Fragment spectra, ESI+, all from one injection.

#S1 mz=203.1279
{55.0548, 224} [C4H7+]  {69.0703, 140} [C5H9+]  {79.0545, 41} [C6H7+]  {83.0858, 1000} [C6H11+]
{93.0700, 87} [C7H9+]  {95.0856, 56} [C7H11+]  {111.0806, 713} [C7H11O+ loss of C3H8O3]  {121.0648, 66} [C8H9O+ loss of C2H10O3]
{129.0911, 127} [C7H13O2+ loss of C3H6O2]  {139.0755, 466} [C8H11O2+ loss of C2H8O2]  {157.0862, 441} [C8H13O3+ loss of C2H6O]  {157.1224, 125} [C9H17O2+ loss of CH2O2]
{185.1174, 49} [C10H17O3+ loss of H2O]  {203.1278, 313} [C10H19O4+ (precursor)]
ID: [M+H]+ of C10H18O4; best candidate, uncertain: 8-ethoxy-8-oxooctanoic acid, CCOC(=O)CCCCCCC(=O)O. Likely class: Fatty Acyls. It comes off at 218 s.
Structure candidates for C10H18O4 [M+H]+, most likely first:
  8-ethoxy-8-oxooctanoic acid, CCOC(=O)CCCCCCC(=O)O (0.69)
  Sebacic acid, O=C(O)CCCCCCCCC(=O)O (0.04)
  not listed (0.27)

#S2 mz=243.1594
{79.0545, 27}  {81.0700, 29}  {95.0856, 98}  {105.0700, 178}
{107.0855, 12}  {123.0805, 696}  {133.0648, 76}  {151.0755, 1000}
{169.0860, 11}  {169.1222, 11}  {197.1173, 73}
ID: Ion C13H23O4+, likely [M+H]+ of C13H22O4; structure open. Much of the strong signal is not assigned to this ion. It comes off at 226 s.

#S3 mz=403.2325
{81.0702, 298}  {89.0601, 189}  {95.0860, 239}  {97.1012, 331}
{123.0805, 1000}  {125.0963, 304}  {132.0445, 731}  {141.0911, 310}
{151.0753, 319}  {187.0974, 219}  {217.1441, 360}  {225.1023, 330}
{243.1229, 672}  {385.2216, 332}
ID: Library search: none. No confident formula. Neutral losses: H2O to 385.2216. Fragments with one fitting formula: 141.0911 C8H13O2+, 125.0963 C8H13O+, 123.0805 C8H11O+, 97.1012 C7H13+, 95.0860 C7H11+, 89.0601 C4H9O2+, 81.0702 C6H9+. It comes off at 220 s.

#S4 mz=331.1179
{97.0650, 110} [C6H9O+]  {97.1013, 103} [C7H13+]  {125.0599, 119} [C7H9O2+]  {125.0963, 149} [C8H13O+]
{137.0601, 125} [C8H9O2+]  {183.0803, 89} [C13H11O+]  {189.1121, 151}  {211.0752, 148} [C14H11O2+]
{243.1024, 68} [C15H15O3+ loss of C3H4O3]  {253.0853, 75} [C16H13O3+ loss of C2H6O3]  {271.0967, 76} [C16H15O4+ loss of C2H4O2]  {295.1549, 109}
{313.1656, 72}  {331.1182, 1000} [C18H19O6+ (precursor)]
ID: The ion is C18H19O6+. It comes off at 207 s.

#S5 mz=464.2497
{89.0598, 258} [C4H9O2+]  {93.0701, 127} [C7H9+]  {97.1011, 245} [C7H13+]  {125.0963, 306} [C8H13O+]
{133.0860, 156} [C6H13O3+]  {139.0755, 1000} [C8H11O2+]  {167.0705, 649} [C9H11O3+]  {189.1122, 248} [C9H17O4+]
{227.1279, 921} [C12H19O4+]  {241.1073, 213} [C12H17O5+]  {245.1387, 717} [C12H21O5+]  {259.1182, 178} [C12H19O6+]
{411.1982, 174}  {429.2099, 256}
ID: Ion formula probably C21H38NO10+. It comes off at 212 s.

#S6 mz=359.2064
{55.0548, 348} [C4H7+]  {69.0703, 276} [C5H9+]  {83.0858, 1000} [C6H11+]  {93.0701, 131} [C7H9+]
{97.1015, 149} [C7H13+]  {111.0805, 394} [C7H11O+]  {125.0963, 175} [C8H13O+]  {129.0911, 202} [C7H13O2+]
{143.0705, 243} [C7H11O3+]  {157.0863, 160} [C8H13O3+]  {175.0969, 261} [C8H15O4+]  {231.1230, 287} [C11H19O5+]
{245.1390, 150} [C12H21O5+]  {359.2074, 175} [C18H31O7+ (precursor)]
ID: Ion formula probably C18H31O7+. It comes off at 206 s.
Structure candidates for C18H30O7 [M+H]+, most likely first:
  9-[(8-carboxyoctanoyl)oxy]-9-oxononanoic acid, O=C(O)CCCCCCCC(=O)OC(=O)CCCCCCCC(=O)O (0.16)
  not listed (0.84)

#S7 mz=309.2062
{85.0650, 229} [C5H9O+]  {99.0442, 356} [C5H7O2+]  {109.0650, 168} [C7H9O+]  {109.1012, 153} [C8H13+]
{121.1012, 198} [C9H13+]  {123.0806, 208} [C8H11O+]  {127.0753, 153} [C7H11O2+]  {133.0051, 201}
{151.1119, 171} [C10H15O+]  {161.0001, 568}  {179.0105, 1000}  {209.1537, 219} [C13H21O2+]
{291.1956, 209} [C18H27O3+ loss of H2O]  {309.2027, 212}
ID: Ion formula probably C18H29O4+. It comes off at 219 s.

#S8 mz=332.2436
{85.0650, 81} [C5H9O+]  {93.0700, 106} [C7H9+]  {99.0440, 108} [C5H7O2+]  {109.0650, 110} [C7H9O+]
{123.0804, 130} [C8H11O+]  {125.0962, 159} [C8H13O+]  {133.1013, 185} [C10H13+]  {135.0805, 96} [C9H11O+]
{151.1120, 236} [C10H15O+]  {169.1226, 203} [C10H17O2+]  {175.1120, 178} [C12H15O+]  {215.1434, 100} [C15H19O+]
{233.1537, 307} [C15H21O2+ loss of C2H13NO3]  {251.1644, 1000} [C15H23O3+ loss of C2H11NO2]
ID: Ion C17H34NO5+, likely [M+NH4]+ of C17H30O5; structure open. It comes off at 217 s.

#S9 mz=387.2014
{69.0703, 523} [C5H9+]  {83.0858, 883} [C6H11+]  {97.0650, 251} [C6H9O+]  {97.1014, 618} [C7H13+]
{111.0806, 378} [C7H11O+]  {125.0962, 591} [C8H13O+]  {143.0704, 1000} [C7H11O3+]  {167.0706, 282} [C9H11O3+]
{175.0969, 448} [C8H15O4+]  {189.1123, 288} [C9H17O4+]  {213.1122, 272} [C11H17O4+]  {227.1277, 267} [C12H19O4+]
{337.1070, 269}  {387.2013, 483} [C19H31O8+ (precursor)]
ID: Ion C19H31O8+, likely [M+H]+ of C19H30O8; structure open. It comes off at 215 s.

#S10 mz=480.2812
{67.0546, 139} [C5H7+]  {89.0598, 192} [C4H9O2+]  {97.1011, 256} [C7H13+]  {109.1012, 391} [C8H13+]
{125.0962, 523} [C8H13O+]  {155.1068, 356} [C9H15O2+]  {171.1021, 214} [C9H15O3+]  {173.1174, 555} [C9H17O3+]
{189.1123, 485} [C9H17O4+]  {227.1280, 871} [C12H19O4+]  {229.1441, 116} [C12H21O4+]  {245.1387, 1000} [C12H21O5+]
{275.1490, 787} [C13H23O6+]  {445.2428, 261} [C22H37O9+ loss of H2O + NH3]
ID: Ion formula probably C22H42NO10+. It comes off at 225 s.

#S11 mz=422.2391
{83.0857, 385} [C6H11+]  {111.0805, 221} [C7H11O+]  {125.0963, 243} [C8H13O+]  {143.0705, 323} [C7H11O3+]
{157.0862, 174} [C8H13O3+]  {175.0967, 373} [C8H15O4+]  {189.1122, 284} [C9H17O4+]  {199.0968, 178} [C10H15O4+]
{213.1123, 1000} [C11H17O4+]  {217.1074, 594} [C10H17O5+]  {227.1280, 630} [C12H19O4+]  {231.1229, 388} [C11H19O5+]
{245.1387, 562} [C12H21O5+]  {387.2018, 680} [C19H31O8+ loss of H2O + NH3]
ID: Ion formula probably C19H36NO9+. It comes off at 216 s.

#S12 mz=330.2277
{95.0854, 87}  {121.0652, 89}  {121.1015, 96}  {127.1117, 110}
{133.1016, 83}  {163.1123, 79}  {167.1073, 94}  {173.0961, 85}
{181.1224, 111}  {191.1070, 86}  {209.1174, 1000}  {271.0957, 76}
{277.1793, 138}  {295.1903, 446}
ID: Ion C17H32NO5+, likely [M+NH4]+ of C17H28O5; structure open. Much of the strong signal is not assigned to this ion. It comes off at 219 s.

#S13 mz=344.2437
{99.0442, 390} [C5H7O2+]  {109.0649, 101} [C7H9O+]  {127.1119, 216} [C8H15O+]  {137.0962, 64} [C9H13O+]
{155.1068, 145} [C9H15O2+]  {163.1122, 90} [C11H15O+]  {187.1123, 75} [C13H15O+]  {193.1224, 63}
{205.1226, 751}  {211.1329, 88} [C12H19O3+]  {223.1331, 1000}  {273.1852, 117} [C18H25O2+ loss of H9NO3]
{291.1957, 509} [C18H27O3+ loss of 2 H2O + NH3]  {309.2064, 771} [C18H29O4+ loss of H2O + NH3]
ID: Ion C18H34NO5+, likely [M+NH4]+ of C18H30O5; structure open. It comes off at 222 s.

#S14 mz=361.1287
{93.0701, 93} [C7H9+]  {95.0855, 78} [C7H11+]  {119.0493, 81} [C8H7O+]  {147.0441, 155} [C9H7O2+]
{167.0707, 354} [C9H11O3+]  {175.0392, 119} [C10H7O3+]  {179.0705, 464} [C10H11O3+]  {207.0655, 154} [C11H11O4+]
{269.0815, 124} [C16H13O4+ loss of C3H8O3]  {301.1065, 82} [C17H17O5+ loss of C2H4O2]  {311.0933, 72}  {329.1024, 1000} [C18H17O6+ loss of CH4O]
{333.1321, 249}  {361.1262, 180} [C19H21O7+ (precursor)]
ID: Ion C19H21O7+, likely [M+H]+ of C19H20O7; structure open. It comes off at 213 s.

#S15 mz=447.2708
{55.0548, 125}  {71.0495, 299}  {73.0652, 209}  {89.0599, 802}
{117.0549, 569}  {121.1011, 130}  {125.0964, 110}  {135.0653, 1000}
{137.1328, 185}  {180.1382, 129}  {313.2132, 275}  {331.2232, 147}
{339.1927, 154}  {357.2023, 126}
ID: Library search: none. Formula candidates: C21H39N2O8+, score 0.42. Fragments with one fitting formula: 137.1328 C10H17+, 135.0653 C5H11O4+, 125.0964 C8H13O+, 121.1011 C9H13+, 117.0549 C5H9O3+, 89.0599 C4H9O2+, 73.0652 C4H9O+, 71.0495 C4H7O+, 55.0548 C4H7+. It comes off at 208 s.

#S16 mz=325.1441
{93.0701, 183} [C7H9+]  {99.0442, 213} [C5H7O2+]  {105.0698, 172} [C8H9+]  {107.0492, 803} [C7H7O+]
{119.0860, 175} [C9H11+]  {133.0648, 629} [C9H9O+]  {147.0806, 227} [C10H11O+]  {153.0550, 479} [C8H9O3+]
{177.0551, 606} [C10H9O3+]  {178.0627, 550} [C10H10O3+•]  {185.0956, 200} [C13H13O+]  {191.0703, 302} [C11H11O3+]
{289.1800, 187}  {325.1432, 1000} [C20H21O4+ (precursor)]
ID: The ion is C20H21O4+. This scan alone may not settle the call. It comes off at 222 s.

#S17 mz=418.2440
{55.0548, 62} [C4H7+]  {71.0495, 281} [C4H7O+]  {81.0702, 63} [C6H9+]  {83.0492, 87} [C5H7O+]
{99.0441, 1000} [C5H7O2+]  {101.0598, 77} [C5H9O2+]  {109.0650, 47} [C7H9O+]  {167.0699, 110} [C9H11O3+]
{167.1071, 57} [C10H15O2+]  {168.0740, 71}  {181.0496, 73} [C9H9O4+]  {182.0532, 51}
{209.1180, 88} [C12H17O3+]  {383.2081, 113} [C20H31O7+ loss of H2O + NH3]
ID: Ion C20H36NO8+, likely [M+NH4]+ of C20H32O8; structure open. It comes off at 218 s.

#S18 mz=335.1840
{81.0701, 79} [C6H9+]  {85.0649, 150} [C5H9O+]  {93.0700, 93} [C7H9+]  {95.0854, 90} [C7H11+]
{99.0439, 78} [C5H7O2+]  {105.0701, 75} [C8H9+]  {107.0858, 103} [C8H11+]  {123.0805, 142} [C8H11O+]
{125.0961, 349} [C8H13O+]  {133.1012, 77} [C10H13+]  {151.1115, 90} [C10H15O+]  {159.1174, 83} [C12H15+]
{317.2115, 112}  {335.1833, 1000} [C17H28NaO5+ (precursor)]
ID: Ion formula probably C17H28NaO5+. This ion alone may not settle the call. It comes off at 212 s.

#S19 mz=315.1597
{81.0702, 63} [C6H9+]  {93.0699, 89} [C7H9+]  {95.0857, 78} [C7H11+]  {105.0699, 60} [C8H9+]
{106.0652, 265}  {107.0493, 1000} [C7H7O+]  {109.0648, 67} [C7H9O+]  {127.0393, 62} [C6H7O3+]
{133.0650, 601} [C9H9O+]  {137.0600, 69} [C8H9O2+]  {149.0601, 90} [C9H9O2+]  {153.0915, 85} [C9H13O2+]
{161.0603, 84} [C10H9O2+]  {283.0959, 157}
ID: [M+H]+ of C19H22O4; a weak lead is Platyphyllonol, O=C(CCc1ccc(O)cc1)CC(O)CCc1ccc(O)cc1 or something close to it. It comes off at 211 s.
Structure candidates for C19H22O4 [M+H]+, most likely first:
  Platyphyllonol, O=C(CCc1ccc(O)cc1)CC(O)CCc1ccc(O)cc1 (0.15)
  not listed (0.85)

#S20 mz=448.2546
{81.0701, 155} [C6H9+]  {95.0856, 136} [C7H11+]  {97.1013, 224} [C7H13+]  {123.0805, 559} [C8H11O+]
{125.0962, 347} [C8H13O+]  {141.0911, 164} [C8H13O2+]  {151.0756, 162} [C9H11O2+]  {171.1019, 147} [C9H15O3+]
{187.0968, 191} [C9H15O4+]  {189.1122, 327} [C9H17O4+]  {227.1280, 1000} [C12H19O4+]  {243.1230, 405} [C12H19O5+]
{245.1385, 488} [C12H21O5+]  {413.2171, 448} [C21H33O8+ loss of H2O + NH3]
ID: Ion formula probably C21H38NO9+. It comes off at 227 s.

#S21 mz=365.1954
{93.0700, 396} [C7H9+]  {95.0494, 351} [C6H7O+]  {99.0441, 1000} [C5H7O2+]  {107.0855, 431} [C8H11+]
{109.0649, 365} [C7H9O+]  {123.0804, 445} [C8H11O+]  {125.0599, 423} [C7H9O2+]  {125.0963, 420} [C8H13O+]
{149.0964, 334} [C10H13O+]  {165.0916, 709} [C10H13O2+]  {167.1070, 296} [C10H15O2+]  {183.1023, 493} [C10H15O3+]
{209.1170, 505} [C12H17O3+]  {331.1904, 379}
ID: Ion formula probably C20H29O6+. It comes off at 214 s.

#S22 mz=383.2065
{57.0340, 44} [C3H5O+]  {59.0497, 34}  {71.0495, 415} [C4H7O+]  {81.0701, 34}
{83.0494, 129} [C5H7O+]  {89.0598, 49} [C4H9O2+]  {93.0699, 39}  {99.0441, 1000} [C5H7O2+]
{109.0647, 58} [C7H9O+]  {111.0804, 37}  {123.0417, 49}  {123.0804, 38}
{137.0961, 35}  {383.2041, 44} [C20H31O7+ (precursor)]
ID: Ion formula probably C20H31O7+. This ion alone may not settle the call. It comes off at 214 s.

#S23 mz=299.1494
{71.0496, 447} [C4H7O+]  {81.0701, 140} [C6H9+]  {85.0650, 146} [C5H9O+]  {93.0699, 188} [C7H9+]
{95.0492, 156} [C6H7O+]  {95.0856, 119} [C7H11+]  {97.0648, 138} [C6H9O+]  {97.1014, 183} [C7H13+]
{99.0442, 1000} [C5H7O2+]  {107.0493, 253} [C7H7O+]  {109.0649, 208} [C7H9O+]  {111.0439, 227} [C6H7O2+]
{111.0806, 170} [C7H11O+]  {125.0960, 247} [C8H13O+]
ID: Ion C15H23O6+, likely [M+H]+ of C15H22O6; structure open. It comes off at 207 s.

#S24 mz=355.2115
{55.0550, 215} [C4H7+]  {83.0857, 540} [C6H11+]  {97.1013, 437} [C7H13+]  {99.0446, 236} [C5H7O2+]
{107.0860, 268} [C8H11+]  {111.0806, 375} [C7H11O+]  {123.0809, 185} [C8H11O+]  {125.0961, 615} [C8H13O+]
{129.0916, 255} [C7H13O2+]  {139.0759, 230} [C8H11O2+]  {153.0913, 218} [C9H13O2+]  {175.0972, 266} [C8H15O4+]
{189.1127, 475} [C9H17O4+]  {355.2116, 1000} [C19H31O6+ (precursor)]
ID: Ion formula probably C19H31O6+. It comes off at 219 s.

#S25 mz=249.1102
{93.0700, 123} [C7H9+]  {99.0441, 115} [C5H7O2+]  {107.0856, 98} [C8H11+]  {109.0648, 94} [C7H9O+]
{119.0857, 109} [C9H11+]  {121.0649, 103} [C8H9O+]  {121.1011, 130} [C9H13+]  {131.0857, 104} [C10H11+]
{143.0856, 90} [C11H11+]  {145.1013, 95} [C11H13+]  {161.0961, 102} [C11H13O+ loss of CH5NaO3]  {173.0964, 99} [C12H13O+ loss of H5NaO3]
{231.1382, 111}  {249.1104, 1000} [C12H18NaO4+ (precursor)]
ID: Ion C12H18NaO4+, likely [M+Na]+ of C12H18O4; structure open. This ion alone may not settle the call. It comes off at 211 s.

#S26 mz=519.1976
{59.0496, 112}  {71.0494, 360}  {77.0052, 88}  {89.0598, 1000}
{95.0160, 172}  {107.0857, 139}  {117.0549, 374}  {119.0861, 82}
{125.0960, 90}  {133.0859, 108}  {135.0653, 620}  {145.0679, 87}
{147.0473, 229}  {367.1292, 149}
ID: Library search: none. No confident formula. Fragments with one fitting formula: 135.0653 C5H11O4+, 133.0859 C6H13O3+, 125.0960 C8H13O+, 119.0861 C9H11+, 117.0549 C5H9O3+, 107.0857 C8H11+, 89.0598 C4H9O2+, 71.0494 C4H7O+, 59.0496 C3H7O+. It comes off at 215 s.

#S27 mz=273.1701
{55.0548, 131} [C4H7+]  {79.0546, 144} [C6H7+]  {81.0700, 146} [C6H9+]  {83.0855, 154} [C6H11+]
{97.1014, 494} [C7H13+]  {107.0855, 310} [C8H11+]  {109.0651, 110} [C7H9O+]  {125.0962, 1000} [C8H13O+]
{135.0808, 295} [C9H11O+]  {153.0914, 155} [C9H13O2+]  {171.1019, 144} [C9H15O3+]  {189.1124, 395} [C9H17O4+ loss of C5H8O]
{217.1446, 395} [C11H21O4+ loss of C3H4O]  {273.1676, 385} [C14H25O5+ (precursor)]
ID: Ion C14H25O5+, likely [M+H]+ of C14H24O5; structure open. It comes off at 219 s.

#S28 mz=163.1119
{79.0546, 92} [C6H7+ loss of C5H8O]  {93.0700, 165} [C7H9+ loss of C4H6O]  {103.0544, 356} [C8H7+ loss of C3H8O]  {105.0336, 240} [C7H5O+ loss of C4H10]
{105.0700, 91} [C8H9+ loss of C3H6O]  {107.0492, 89} [C7H7O+ loss of C4H8]  {107.0856, 162} [C8H11+ loss of C3H4O]  {117.0698, 68} [C9H9+ loss of C2H6O]
{121.0646, 54} [C8H9O+ loss of C3H6]  {121.1009, 71} [C9H13+ loss of C2H2O]  {131.0493, 1000}  {135.1172, 126} [C10H15+ loss of CO]
{145.1014, 184} [C11H13+ loss of H2O]  {163.1117, 223} [C11H15O+ (precursor)]
ID: The ion is C11H15O+. It comes off at 211 s.
Structure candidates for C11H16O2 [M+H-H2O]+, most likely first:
  Dihydroactinidiolide, CC1(C)CCCC2(C)OC(=O)C=C12 (0.04)
  3-hydroxy-3,7-dimethyl-2,3a,4,7a-tetrahydro-1H-inden-5-one, CC1=CC(=O)CC2C1CCC2(C)O (0.04)
  CCC(O)C=CC=CC=CC(C)=O (in silico) (0.03)
  not listed (0.89)

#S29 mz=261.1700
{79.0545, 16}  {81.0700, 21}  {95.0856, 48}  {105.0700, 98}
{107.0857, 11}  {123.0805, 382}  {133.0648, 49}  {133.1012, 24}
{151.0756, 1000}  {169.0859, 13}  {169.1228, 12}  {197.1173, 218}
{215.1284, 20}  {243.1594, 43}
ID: Ion C13H25O5+, likely [M+H]+ of C13H24O5; structure open. Much of the strong signal is not assigned to this ion. It comes off at 227 s.

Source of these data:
Organism: Homo sapiens
MS platform: Q Exactive
Study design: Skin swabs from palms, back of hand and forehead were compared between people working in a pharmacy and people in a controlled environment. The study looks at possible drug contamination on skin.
Material: skin swab
Project: Pharm vs Control Skin study
